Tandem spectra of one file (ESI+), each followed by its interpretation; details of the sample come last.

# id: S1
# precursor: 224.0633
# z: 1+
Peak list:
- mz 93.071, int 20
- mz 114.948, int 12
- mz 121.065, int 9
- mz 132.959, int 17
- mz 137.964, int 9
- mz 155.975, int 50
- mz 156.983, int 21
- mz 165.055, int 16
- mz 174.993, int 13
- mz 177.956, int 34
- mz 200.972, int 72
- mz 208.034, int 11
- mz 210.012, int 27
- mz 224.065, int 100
No confident formula. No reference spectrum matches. It comes off at 2.7 min.

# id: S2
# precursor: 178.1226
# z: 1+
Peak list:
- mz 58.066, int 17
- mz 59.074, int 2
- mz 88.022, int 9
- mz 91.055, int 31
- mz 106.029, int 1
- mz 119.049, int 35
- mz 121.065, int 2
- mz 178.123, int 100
No confident formula. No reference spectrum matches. It comes off at 2.3 min.

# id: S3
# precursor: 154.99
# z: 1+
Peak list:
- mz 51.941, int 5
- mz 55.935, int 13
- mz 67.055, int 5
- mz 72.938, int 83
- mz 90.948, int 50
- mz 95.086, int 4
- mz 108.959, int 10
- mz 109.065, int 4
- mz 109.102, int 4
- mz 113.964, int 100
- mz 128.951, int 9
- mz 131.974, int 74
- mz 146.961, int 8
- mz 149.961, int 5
Reads as inorganic or metal-containing ion. (p = 0.80). It comes off at 2.2 min.

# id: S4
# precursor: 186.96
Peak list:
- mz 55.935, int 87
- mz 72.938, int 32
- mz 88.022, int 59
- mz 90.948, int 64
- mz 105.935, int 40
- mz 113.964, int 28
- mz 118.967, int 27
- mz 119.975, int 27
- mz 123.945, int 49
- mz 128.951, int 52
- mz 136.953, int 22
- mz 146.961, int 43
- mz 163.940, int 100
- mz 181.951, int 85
Reads as inorganic or metal-containing ion. (p = 0.80). It comes off at 2.3 min.

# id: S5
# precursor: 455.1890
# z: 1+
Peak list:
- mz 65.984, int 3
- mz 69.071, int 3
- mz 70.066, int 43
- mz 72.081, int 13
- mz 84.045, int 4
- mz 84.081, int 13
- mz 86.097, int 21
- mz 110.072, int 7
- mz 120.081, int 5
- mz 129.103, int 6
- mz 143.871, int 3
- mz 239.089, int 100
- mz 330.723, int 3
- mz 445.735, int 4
No confident formula. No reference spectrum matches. It comes off at 2.1 min.

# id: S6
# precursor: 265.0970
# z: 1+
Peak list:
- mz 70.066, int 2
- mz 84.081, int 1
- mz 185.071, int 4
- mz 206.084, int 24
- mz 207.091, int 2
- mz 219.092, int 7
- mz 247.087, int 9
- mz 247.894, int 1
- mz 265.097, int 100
No confident formula. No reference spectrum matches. It comes off at 2.3 min.

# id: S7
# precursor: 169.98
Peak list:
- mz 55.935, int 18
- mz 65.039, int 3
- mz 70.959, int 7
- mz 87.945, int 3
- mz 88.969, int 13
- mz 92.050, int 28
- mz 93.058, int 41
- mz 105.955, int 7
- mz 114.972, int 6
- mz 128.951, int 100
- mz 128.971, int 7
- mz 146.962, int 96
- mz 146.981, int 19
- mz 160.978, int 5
Reads as inorganic or metal-containing ion. (p = 0.80). It comes off at 2.6 min.

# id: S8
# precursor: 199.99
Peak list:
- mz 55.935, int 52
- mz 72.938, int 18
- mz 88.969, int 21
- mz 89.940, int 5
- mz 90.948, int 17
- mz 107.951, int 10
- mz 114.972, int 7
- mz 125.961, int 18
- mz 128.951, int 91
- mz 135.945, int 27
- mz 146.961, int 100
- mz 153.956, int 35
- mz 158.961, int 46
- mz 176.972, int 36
Reads as inorganic or metal-containing ion. (p = 0.80). It comes off at 2.7 min.

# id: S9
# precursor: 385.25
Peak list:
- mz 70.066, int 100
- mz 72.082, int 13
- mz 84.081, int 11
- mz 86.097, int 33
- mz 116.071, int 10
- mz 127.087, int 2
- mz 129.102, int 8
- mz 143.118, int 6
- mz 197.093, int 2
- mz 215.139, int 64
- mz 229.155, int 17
No confident formula. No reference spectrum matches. It comes off at 2.2 min.

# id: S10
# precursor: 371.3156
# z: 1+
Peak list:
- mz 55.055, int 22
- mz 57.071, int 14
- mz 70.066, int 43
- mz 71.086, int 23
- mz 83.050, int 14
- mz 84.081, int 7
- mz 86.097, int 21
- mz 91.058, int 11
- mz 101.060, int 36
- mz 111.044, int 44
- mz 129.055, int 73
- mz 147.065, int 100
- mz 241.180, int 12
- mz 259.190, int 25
No confident formula. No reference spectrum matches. It comes off at 2.2 min.

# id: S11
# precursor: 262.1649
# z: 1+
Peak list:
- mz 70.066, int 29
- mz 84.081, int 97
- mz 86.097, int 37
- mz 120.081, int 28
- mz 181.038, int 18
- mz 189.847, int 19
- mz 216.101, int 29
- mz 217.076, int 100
No confident formula. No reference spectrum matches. It comes off at 2.2 min.

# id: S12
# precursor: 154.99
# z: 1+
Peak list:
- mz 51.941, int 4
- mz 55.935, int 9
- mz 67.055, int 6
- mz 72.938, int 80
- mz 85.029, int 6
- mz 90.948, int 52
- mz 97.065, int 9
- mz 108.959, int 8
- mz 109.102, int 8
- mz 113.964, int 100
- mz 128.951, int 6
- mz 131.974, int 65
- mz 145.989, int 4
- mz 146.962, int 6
Reads as inorganic or metal-containing ion. (p = 0.80). It comes off at 2.6 min.

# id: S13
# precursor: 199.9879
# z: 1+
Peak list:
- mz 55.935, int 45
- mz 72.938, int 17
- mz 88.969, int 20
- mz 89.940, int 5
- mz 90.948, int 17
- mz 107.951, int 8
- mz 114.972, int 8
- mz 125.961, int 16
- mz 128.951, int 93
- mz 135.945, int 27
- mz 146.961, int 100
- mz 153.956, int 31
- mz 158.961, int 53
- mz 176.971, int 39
Reads as inorganic or metal-containing ion. (p = 0.80). It comes off at 2.3 min.

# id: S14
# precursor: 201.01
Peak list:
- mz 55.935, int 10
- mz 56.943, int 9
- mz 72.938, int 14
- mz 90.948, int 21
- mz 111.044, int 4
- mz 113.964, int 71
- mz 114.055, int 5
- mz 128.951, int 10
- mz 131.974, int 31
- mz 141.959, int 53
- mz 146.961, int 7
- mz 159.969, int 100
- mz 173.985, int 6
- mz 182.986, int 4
Reads as inorganic or metal-containing ion. (p = 0.80). It comes off at 2.6 min.

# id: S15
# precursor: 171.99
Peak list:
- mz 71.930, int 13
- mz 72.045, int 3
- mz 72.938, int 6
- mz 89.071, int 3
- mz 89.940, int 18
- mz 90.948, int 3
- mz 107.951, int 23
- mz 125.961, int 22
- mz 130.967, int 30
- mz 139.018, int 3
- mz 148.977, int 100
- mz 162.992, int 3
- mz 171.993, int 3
Reads as inorganic or metal-containing ion. (p = 0.80). It comes off at 2.5 min.

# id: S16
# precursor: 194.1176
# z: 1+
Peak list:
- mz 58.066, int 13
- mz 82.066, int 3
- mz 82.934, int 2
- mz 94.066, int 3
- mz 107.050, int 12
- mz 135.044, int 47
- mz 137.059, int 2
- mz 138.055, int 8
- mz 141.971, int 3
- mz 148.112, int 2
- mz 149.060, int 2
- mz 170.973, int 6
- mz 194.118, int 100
No confident formula. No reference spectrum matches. It comes off at 2.6 min.

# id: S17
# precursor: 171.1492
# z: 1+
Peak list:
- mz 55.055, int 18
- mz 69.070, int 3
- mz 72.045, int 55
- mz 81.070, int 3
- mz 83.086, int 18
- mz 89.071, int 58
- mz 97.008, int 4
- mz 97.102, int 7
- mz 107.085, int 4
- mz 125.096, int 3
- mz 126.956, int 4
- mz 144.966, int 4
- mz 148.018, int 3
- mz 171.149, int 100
No confident formula. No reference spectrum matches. It comes off at 2.4 min.

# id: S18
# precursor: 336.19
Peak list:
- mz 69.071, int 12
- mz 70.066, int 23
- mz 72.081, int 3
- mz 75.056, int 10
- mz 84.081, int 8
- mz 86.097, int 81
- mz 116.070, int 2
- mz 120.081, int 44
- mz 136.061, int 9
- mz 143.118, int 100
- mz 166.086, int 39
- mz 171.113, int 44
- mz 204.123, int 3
No confident formula. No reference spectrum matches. It comes off at 2.3 min.

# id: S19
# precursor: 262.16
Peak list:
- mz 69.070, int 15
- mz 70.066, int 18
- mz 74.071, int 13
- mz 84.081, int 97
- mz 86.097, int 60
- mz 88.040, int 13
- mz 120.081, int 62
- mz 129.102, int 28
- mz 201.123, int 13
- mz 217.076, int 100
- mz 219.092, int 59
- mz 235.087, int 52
No confident formula. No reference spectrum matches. It comes off at 2.2 min.

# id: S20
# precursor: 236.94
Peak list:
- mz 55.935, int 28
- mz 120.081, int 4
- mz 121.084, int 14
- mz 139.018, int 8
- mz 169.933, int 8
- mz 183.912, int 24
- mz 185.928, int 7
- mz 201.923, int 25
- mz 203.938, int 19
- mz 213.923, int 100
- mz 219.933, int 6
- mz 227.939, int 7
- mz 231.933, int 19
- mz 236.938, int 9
Reads as inorganic or metal-containing ion. (p = 0.80). It comes off at 2.7 min.

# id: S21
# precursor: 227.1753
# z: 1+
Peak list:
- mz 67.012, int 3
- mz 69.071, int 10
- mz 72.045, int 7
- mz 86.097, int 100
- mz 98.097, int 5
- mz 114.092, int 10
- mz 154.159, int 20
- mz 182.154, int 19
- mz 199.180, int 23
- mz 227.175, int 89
No confident formula. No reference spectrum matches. It comes off at 2.6 min.

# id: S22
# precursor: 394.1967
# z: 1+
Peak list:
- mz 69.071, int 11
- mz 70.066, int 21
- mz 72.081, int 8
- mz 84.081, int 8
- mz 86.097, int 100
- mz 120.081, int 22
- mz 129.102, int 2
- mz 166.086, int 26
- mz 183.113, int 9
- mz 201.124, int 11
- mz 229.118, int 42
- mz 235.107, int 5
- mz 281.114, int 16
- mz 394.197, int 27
No confident formula. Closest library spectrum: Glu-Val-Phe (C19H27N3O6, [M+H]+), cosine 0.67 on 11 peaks; too weak to name it. It comes off at 2.2 min.

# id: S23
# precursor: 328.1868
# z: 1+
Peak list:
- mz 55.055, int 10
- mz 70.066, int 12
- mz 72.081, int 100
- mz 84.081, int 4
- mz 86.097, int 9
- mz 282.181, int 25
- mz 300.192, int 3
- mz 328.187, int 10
No confident formula. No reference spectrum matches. It comes off at 2.1 min.

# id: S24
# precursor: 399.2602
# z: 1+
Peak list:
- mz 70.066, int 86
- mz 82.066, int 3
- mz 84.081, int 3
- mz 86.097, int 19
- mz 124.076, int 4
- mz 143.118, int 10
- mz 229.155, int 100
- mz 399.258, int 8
No confident formula. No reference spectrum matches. It comes off at 2.3 min.

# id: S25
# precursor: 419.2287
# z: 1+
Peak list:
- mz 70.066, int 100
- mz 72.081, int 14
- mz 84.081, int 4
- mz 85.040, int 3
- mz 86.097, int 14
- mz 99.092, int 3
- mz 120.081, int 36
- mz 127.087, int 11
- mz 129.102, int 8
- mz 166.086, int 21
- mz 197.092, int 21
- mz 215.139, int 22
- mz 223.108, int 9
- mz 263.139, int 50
No confident formula. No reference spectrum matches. It comes off at 2.3 min.

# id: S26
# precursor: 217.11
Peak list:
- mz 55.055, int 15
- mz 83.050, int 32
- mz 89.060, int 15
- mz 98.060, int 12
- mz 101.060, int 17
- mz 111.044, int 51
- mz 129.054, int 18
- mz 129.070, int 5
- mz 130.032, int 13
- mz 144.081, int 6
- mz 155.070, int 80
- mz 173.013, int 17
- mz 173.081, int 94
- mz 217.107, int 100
No confident formula. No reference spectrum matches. It comes off at 2.5 min.

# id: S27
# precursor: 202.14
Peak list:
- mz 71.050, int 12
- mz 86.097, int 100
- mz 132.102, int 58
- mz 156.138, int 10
No confident formula. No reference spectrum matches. It comes off at 2.5 min.

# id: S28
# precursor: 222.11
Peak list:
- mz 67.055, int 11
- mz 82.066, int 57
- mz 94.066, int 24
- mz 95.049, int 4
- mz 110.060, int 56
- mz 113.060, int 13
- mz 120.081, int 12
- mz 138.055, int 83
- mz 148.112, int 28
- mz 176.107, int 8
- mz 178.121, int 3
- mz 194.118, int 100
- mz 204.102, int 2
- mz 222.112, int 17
No confident formula. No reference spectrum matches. It comes off at 2.6 min.

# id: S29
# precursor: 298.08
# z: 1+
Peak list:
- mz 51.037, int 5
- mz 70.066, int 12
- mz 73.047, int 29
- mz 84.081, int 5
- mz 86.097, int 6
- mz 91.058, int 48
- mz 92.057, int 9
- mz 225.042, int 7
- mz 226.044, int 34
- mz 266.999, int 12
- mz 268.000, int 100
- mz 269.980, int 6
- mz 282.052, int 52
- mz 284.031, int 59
No confident formula. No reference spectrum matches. It comes off at 2.4 min.

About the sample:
Acquired on: Q Exactive Plus
Preparation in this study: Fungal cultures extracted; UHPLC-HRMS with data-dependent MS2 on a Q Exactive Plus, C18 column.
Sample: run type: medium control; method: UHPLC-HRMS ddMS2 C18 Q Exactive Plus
Project: environmental fungi dataset 01
